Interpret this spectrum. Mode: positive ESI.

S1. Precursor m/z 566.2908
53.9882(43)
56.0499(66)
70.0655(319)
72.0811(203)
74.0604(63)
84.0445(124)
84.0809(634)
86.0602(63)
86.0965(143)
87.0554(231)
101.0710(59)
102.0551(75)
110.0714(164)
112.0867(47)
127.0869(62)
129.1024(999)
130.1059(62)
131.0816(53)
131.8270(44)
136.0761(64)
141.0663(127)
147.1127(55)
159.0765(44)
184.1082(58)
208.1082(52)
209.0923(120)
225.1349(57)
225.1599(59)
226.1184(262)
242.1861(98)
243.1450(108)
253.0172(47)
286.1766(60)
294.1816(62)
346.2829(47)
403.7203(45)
Best ion formula, uncertain: C25H40N7O8+. It comes off at 34 s.
Assigned peaks: 56.0499 C3H6N+ | 70.0655 C4H8N+ | 72.0811 C4H10N+ | 74.0604 C3H8NO+ | 84.0445 C4H6NO+ | 84.0809 C5H10N+ | 86.0602 C4H8NO+ | 86.0965 C5H12N+ | 87.0554 C3H7N2O+ | 101.0710 C4H9N2O+ | 102.0551 C4H8NO2+ | 110.0714 C5H8N3+ | 112.0867 C5H10N3+ | 127.0869 C6H11N2O+ | 129.1024 C6H13N2O+ | 131.0816 C5H11N2O2+ | 136.0761 C8H10NO+ | 141.0663 C6H9N2O2+ | 147.1127 C6H15N2O2+ | 159.0765 C6H11N2O3+ | 184.1082 C8H14N3O2+ | 208.1082 C10H14N3O2+ | 209.0923 C10H13N2O3+ | 225.1349 C10H17N4O2+ | 225.1599 C12H21N2O2+ | 226.1184 C10H16N3O3+ | 242.1861 C12H24N3O2+ | 243.1450 C10H19N4O3+ | 294.1816 C15H24N3O3+

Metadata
Organism: Bifidobacterium breve
Acquired on: Q Exactive
Preparation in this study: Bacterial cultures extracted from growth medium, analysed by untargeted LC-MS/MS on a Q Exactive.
This injection: strain: G001025175 | Bifidobacterium breve EX336960VC19; time: 72 h; material: bacterial culture; treatment: no bile acids (control)
Study: In vitro cultured bacteria with or with bile salts
